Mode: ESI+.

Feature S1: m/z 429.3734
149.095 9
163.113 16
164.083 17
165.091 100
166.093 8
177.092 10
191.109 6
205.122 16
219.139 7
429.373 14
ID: Likely formula C29H48O2 ([M+H]+, ion C29H49O2+). Class: Prenol lipids. Observed at 633 s.
Candidates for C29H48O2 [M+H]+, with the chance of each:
  C=C(C)CCCC(C)CCCC(C)CCCC1(C)CCc2c(C)c(O)c(C)c(C)c2O1, p=0.30
  C=C(C)C(CCC(C)CCCC(C)C)CCC1(C)CCc2c(C)c(O)c(C)c(C)c2O1, p=0.03
  something else, p=0.67
Peaks:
  m/z 429.373 precursor
  m/z 219.139 C14H19O2+
  m/z 205.122 C13H17O2+
  m/z 177.092 C11H13O2+
  m/z 165.091 C10H13O2+
  m/z 164.083 C10H12O2+•
  m/z 149.095 C10H13O+

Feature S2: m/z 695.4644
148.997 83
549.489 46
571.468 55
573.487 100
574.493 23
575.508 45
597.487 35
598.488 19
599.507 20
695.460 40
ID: Neutral losses: H3PO4 to 597.487. Observed at 635 s.

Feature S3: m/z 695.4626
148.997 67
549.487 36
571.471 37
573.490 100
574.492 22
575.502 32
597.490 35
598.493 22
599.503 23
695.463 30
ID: Ion formula C37H69NaO8P+; adduct and structure open. Another ion of the same compound would help confirm this. Observed at 637 s.
Peaks:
  m/z 599.503 C37H68NaO4+ (loss of HO4P)
  m/z 598.493 C37H67NaO4+•
  m/z 575.502 C35H68NaO4+
  m/z 571.471 C35H64NaO4+
  m/z 148.997 C2H7NaO4P+

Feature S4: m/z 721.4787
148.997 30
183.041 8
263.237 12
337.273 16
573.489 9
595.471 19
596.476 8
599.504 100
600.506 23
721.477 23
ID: Tentative composition C39H71NaO8P+. Observed at 646 s.

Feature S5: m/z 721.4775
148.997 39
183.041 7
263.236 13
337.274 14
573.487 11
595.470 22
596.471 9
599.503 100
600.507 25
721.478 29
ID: Likely formula C39H71O8P ([M+Na]+, ion C39H71NaO8P+). Observed at 648 s.
Candidates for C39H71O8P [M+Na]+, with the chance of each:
  CCC=CCC=CCC=CCCCCCCCC(=O)OC(COC(=O)CCCCCCCCCCCCCCC)COP(=O)(O)OCC, p=0.30
  CCCCCC=CCCCCCCCC(=O)OCC(COP(=O)(O)OCC)OC(=O)CCCCCCCC=CCC=CCCCCCC, p=0.05
  CCC=CCC=CCC=CCCCCCCCCCC(=O)OC(COC(=O)CCCCCCCCCCCCC)COP(=O)(O)OCC, p=0.04
  something else, p=0.61
Peaks:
  m/z 721.478 precursor
  m/z 599.503 C37H68NaO4+
  m/z 337.274 C21H37O3+
  m/z 263.236 C18H31O+
  m/z 148.997 C2H7NaO4P+

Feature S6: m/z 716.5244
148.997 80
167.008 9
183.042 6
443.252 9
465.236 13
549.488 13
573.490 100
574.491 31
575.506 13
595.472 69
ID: Tentative composition C39H75NO8P+. Observed at 650 s.
Peaks:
  m/z 575.506 C37H67O4+
  m/z 573.490 C37H65O4+
  m/z 549.488 C35H65O4+
  m/z 443.252 C23H40O6P+
  m/z 183.042 C5H12O5P+

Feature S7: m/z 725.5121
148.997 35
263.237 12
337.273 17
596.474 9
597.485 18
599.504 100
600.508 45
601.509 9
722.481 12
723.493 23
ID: Likely formula C41H73O8P ([M+H]+, ion C41H74O8P+). Observed at 659 s.
Candidates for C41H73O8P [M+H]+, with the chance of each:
  CCCCCC=CCC=CCCCCCCCC(=O)OCC(COP(=O)(O)OCC)OC(=O)CCCCCCCC=CCC=CCCCCC, p=0.30
  CCC=CCC=CCC=CCCCCCCCCCC(=O)OC(COC(=O)CCCCCCCC=CCCCCCC)COP(=O)(O)OCC, p=0.09
  something else, p=0.61
Peaks:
  m/z 599.504 C39H67O4+
  m/z 337.273 C21H37O3+
  m/z 263.237 C18H31O+

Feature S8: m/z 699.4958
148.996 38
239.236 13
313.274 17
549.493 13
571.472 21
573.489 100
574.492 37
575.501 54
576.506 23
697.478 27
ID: Tentative composition C39H72O8P+. Another ion of the same compound would help confirm this. Observed at 660 s.
Peaks:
  m/z 575.501 C37H67O4+
  m/z 573.489 C37H65O4+
  m/z 571.472 C37H63O4+
  m/z 313.274 C19H37O3+
  m/z 239.236 C16H31O+

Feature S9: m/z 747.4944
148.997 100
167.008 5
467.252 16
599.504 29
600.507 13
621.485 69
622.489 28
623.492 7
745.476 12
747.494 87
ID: [M+Na]+ of C41H73O8P; a weak lead is CCCCCC=CCC=CCCCCCCCC(=O)OCC(COP(=O)(O)OCC)OC(=O)CCCCCCCC=CCC=CCCCCC or something close to it. Observed at 663 s.
Candidates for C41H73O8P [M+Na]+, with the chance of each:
  CCCCCC=CCC=CCCCCCCCC(=O)OCC(COP(=O)(O)OCC)OC(=O)CCCCCCCC=CCC=CCCCCC, p=0.52
  CCCC=CCC=CCCCCCCCC(=O)OCC(COP(=O)(O)OCC)OC(=O)CCCCCCCCCC=CCC=CCCCCC, p=0.07
  CCCCC=CCC=CCCCCCCCC(=O)OCC(COP(=O)(O)OCC)OC(=O)CCCCCCCC=CCC=CCCCCCC, p=0.03
  something else, p=0.38
Peaks:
  m/z 747.494 precursor
  m/z 167.008 C2H9NaO5P+
  m/z 148.997 C2H7NaO4P+

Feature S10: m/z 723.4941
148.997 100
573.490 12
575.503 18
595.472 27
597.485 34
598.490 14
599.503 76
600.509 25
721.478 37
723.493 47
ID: [M+Na]+ of C39H73O8P; a weak lead is CCCCCC=CCC=CCCCCCCCC(=O)OCC(COP(=O)(O)OCC)OC(=O)CCCCCCCCCCCCCCC or something close to it. Another ion of the same compound would help confirm this. Observed at 668 s.
Peaks:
  m/z 723.493 precursor
  m/z 599.503 C37H68NaO4+
  m/z 573.490 C37H65O4+
  m/z 148.997 C2H7NaO4P+

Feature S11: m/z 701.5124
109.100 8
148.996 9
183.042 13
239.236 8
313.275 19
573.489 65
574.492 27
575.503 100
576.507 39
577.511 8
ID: [M+H]+ of C39H73O8P; a weak lead is 1-palmitoyl-2-linoleoyl-glycero-3-phosphoethanol, CCCCCC=CCC=CCCCCCCCC(=O)OC(COC(=O)CCCCCCCCCCCCCCC)COP(=O)(O)OCC or something close to it. Observed at 668 s.
Candidates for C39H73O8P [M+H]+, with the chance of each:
  1-palmitoyl-2-linoleoyl-glycero-3-phosphoethanol, CCCCCC=CCC=CCCCCCCCC(=O)OC(COC(=O)CCCCCCCCCCCCCCC)COP(=O)(O)OCC, p=0.54
  CCCCCC=CCC=CCCCCCCCC(=O)OCC(COP(=O)(O)OCC)OC(=O)CCCCCCCCCCCCCCC, p=0.13
  CCCCCC=CCC=CCCCCCCCC(=O)OC(COC(=O)C(C)CCCCCCCCCCCCC)COP(=O)(O)OCC, p=0.03
  something else, p=0.30
Peaks:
  m/z 575.503 C37H67O4+
  m/z 573.489 C37H65O4+
  m/z 313.275 C19H37O3+
  m/z 239.236 C16H31O+
  m/z 183.042 C5H12O5P+
  m/z 109.100 C8H13+

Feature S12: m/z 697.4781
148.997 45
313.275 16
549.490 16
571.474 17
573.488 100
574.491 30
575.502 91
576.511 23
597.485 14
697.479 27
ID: Likely formula C37H71O8P ([M+Na]+, ion C37H71NaO8P+). Class: Glycerophospholipids. Observed at 668 s.
Candidates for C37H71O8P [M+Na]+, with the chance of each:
  CCCCCCC=CCCCCCCCC(=O)OC(COC(=O)CCCCCCCCCCCCCCC)COP(=O)(O)OCC, p=0.30
  CCCCCCCCC=CCCCCCCCC(=O)OC(COC(=O)CCCCCCCCCCCCC)COP(=O)(O)OCC, p=0.05
  CCCCC=CCCCCCCCC(=O)OC(COC(=O)CCCCCCCCCCCCCCCCC)COP(=O)(O)OCC, p=0.03
  something else, p=0.62
Peaks:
  m/z 697.479 precursor
  m/z 575.502 C35H68NaO4+
  m/z 549.490 C35H65O4+
  m/z 313.275 C19H37O3+
  m/z 148.997 C2H7NaO4P+

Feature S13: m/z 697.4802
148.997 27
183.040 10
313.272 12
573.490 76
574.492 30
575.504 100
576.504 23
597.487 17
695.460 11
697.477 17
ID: Tentative composition C37H71NaO8P+. A better scan would help confirm this. Observed at 676 s.

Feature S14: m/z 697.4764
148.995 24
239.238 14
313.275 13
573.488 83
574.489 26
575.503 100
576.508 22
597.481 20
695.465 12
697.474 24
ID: Likely formula C37H71O8P ([M+Na]+, ion C37H71NaO8P+). Class: Glycerophospholipids. Observed at 680 s.
Candidates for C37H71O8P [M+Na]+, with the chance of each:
  CCCCCCC=CCCCCCCCC(=O)OC(COC(=O)CCCCCCCCCCCCCCC)COP(=O)(O)OCC, p=0.30
  CCCCCCCCC=CCCCCCCCC(=O)OC(COC(=O)CCCCCCCCCCCCC)COP(=O)(O)OCC, p=0.05
  CCCCC=CCCCCCCCC(=O)OC(COC(=O)CCCCCCCCCCCCCCCCC)COP(=O)(O)OCC, p=0.03
  something else, p=0.62
Peaks:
  m/z 697.474 precursor
  m/z 575.503 C35H68NaO4+
  m/z 573.488 C35H66NaO4+
  m/z 313.275 C19H37O3+
  m/z 239.238 C16H31O+

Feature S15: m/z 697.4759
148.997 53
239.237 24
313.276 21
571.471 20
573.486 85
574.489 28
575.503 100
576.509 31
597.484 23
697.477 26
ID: Likely formula C37H71O8P ([M+Na]+, ion C37H71NaO8P+). Observed at 681 s.
Candidates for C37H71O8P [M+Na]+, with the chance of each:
  CCCCCCC=CCCCCCCCC(=O)OC(COC(=O)CCCCCCCCCCCCCCC)COP(=O)(O)OCC, p=0.30
  CCCCCCCCC=CCCCCCCCC(=O)OC(COC(=O)CCCCCCCCCCCCC)COP(=O)(O)OCC, p=0.05
  CCCCC=CCCCCCCCC(=O)OC(COC(=O)CCCCCCCCCCCCCCCCC)COP(=O)(O)OCC, p=0.03
  something else, p=0.62
Peaks:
  m/z 697.477 precursor
  m/z 575.503 C35H68NaO4+
  m/z 573.486 C35H66NaO4+
  m/z 571.471 C35H64NaO4+
  m/z 239.237 C16H31O+
  m/z 148.997 C2H7NaO4P+

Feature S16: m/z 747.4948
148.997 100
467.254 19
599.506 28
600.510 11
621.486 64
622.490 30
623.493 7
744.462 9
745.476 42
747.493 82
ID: [M+Na]+ of C41H73O8P; a weak lead is CCCCCC=CCC=CCCCCCCCC(=O)OCC(COP(=O)(O)OCC)OC(=O)CCCCCCCC=CCC=CCCCCC or something close to it. Class: Glycerophospholipids. Observed at 697 s.
Candidates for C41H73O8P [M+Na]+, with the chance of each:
  CCCCCC=CCC=CCCCCCCCC(=O)OCC(COP(=O)(O)OCC)OC(=O)CCCCCCCC=CCC=CCCCCC, p=0.52
  CCCC=CCC=CCCCCCCCC(=O)OCC(COP(=O)(O)OCC)OC(=O)CCCCCCCCCC=CCC=CCCCCC, p=0.07
  CCCCC=CCC=CCCCCCCCC(=O)OCC(COP(=O)(O)OCC)OC(=O)CCCCCCCC=CCC=CCCCCCC, p=0.03
  something else, p=0.38
Peaks:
  m/z 747.493 precursor
  m/z 599.506 C39H67O4+
  m/z 148.997 C2H7NaO4P+

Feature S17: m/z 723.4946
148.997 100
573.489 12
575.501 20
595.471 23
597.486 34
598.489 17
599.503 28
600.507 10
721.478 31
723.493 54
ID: [M+Na]+ of C39H73O8P; a weak lead is CCCCCC=CCC=CCCCCCCCC(=O)OCC(COP(=O)(O)OCC)OC(=O)CCCCCCCCCCCCCCC or something close to it. Another ion of the same compound would help confirm this. Observed at 700 s.
Peaks:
  m/z 723.493 precursor
  m/z 599.503 C37H68NaO4+
  m/z 598.489 C37H67NaO4+•
  m/z 573.489 C37H65O4+
  m/z 148.997 C2H7NaO4P+

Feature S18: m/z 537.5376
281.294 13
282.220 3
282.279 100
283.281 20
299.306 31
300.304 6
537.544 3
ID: [M+H]+ of C34H68N2O2; a weak lead is N-[2-(hexadecanoylamino)ethyl]hexadecanamide, CCCCCCCCCCCCCCCC(=O)NCCNC(=O)CCCCCCCCCCCCCCC or something close to it. Observed at 716 s.
Candidates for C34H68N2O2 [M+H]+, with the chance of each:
  N-[2-(hexadecanoylamino)ethyl]hexadecanamide, CCCCCCCCCCCCCCCC(=O)NCCNC(=O)CCCCCCCCCCCCCCC, p=0.64
  something else, p=0.36
Peaks:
  m/z 299.306 C18H39N2O+
  m/z 282.279 C18H36NO+
  m/z 281.294 C18H37N2+

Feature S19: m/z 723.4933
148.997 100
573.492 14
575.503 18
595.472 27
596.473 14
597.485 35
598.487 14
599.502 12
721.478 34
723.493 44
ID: Tentative composition C41H72O8P+. A better scan would help confirm this. Observed at 733 s.

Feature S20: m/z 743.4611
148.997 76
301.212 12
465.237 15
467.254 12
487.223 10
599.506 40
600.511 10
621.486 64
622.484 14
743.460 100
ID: Tentative formulas, best first: C41H69NaO8P+ (94% of fragment height). Observed at 750 s.

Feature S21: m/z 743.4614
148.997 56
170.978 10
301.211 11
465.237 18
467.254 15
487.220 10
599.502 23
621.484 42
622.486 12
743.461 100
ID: Likely formula C41H69O8P ([M+Na]+, ion C41H69NaO8P+). A better scan would help confirm this. Observed at 761 s.
Candidates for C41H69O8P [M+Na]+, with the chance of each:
  CCC=CCC=CCC=CCCCCCCCC(=O)OCC(COP(=O)(O)OCC)OC(=O)CCCCCCCC=CCC=CCC=CCC, p=0.42
  CCC=CCC=CCC=CCCCCCCCCCC(=O)OC(COC(=O)CCCCCC=CCC=CCC=CCC)COP(=O)(O)OCC, p=0.09
  something else, p=0.49
Peaks:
  m/z 743.461 precursor
  m/z 621.484 C39H66NaO4+
  m/z 487.220 C25H37NaO6P+
  m/z 301.211 C18H30NaO2+
  m/z 148.997 C2H7NaO4P+

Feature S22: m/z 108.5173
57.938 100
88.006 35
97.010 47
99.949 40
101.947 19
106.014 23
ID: Likely inorganic or metal-containing ion. A better scan would help confirm this. Observed at 794 s.

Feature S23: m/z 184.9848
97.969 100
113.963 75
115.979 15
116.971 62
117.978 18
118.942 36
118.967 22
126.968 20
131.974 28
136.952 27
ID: Likely inorganic or metal-containing ion. Observed at 797 s.

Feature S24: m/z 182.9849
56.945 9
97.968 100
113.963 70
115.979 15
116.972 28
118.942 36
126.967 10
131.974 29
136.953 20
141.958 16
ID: Likely inorganic or metal-containing ion. Observed at 801 s.

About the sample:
Source given for the study: food metagenome
Mass spectrometer: maXis
Extract: ethanol-water
Material: food
Method: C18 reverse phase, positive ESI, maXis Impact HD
Study: GFOP - Food - Plate1-26;28
MassIVE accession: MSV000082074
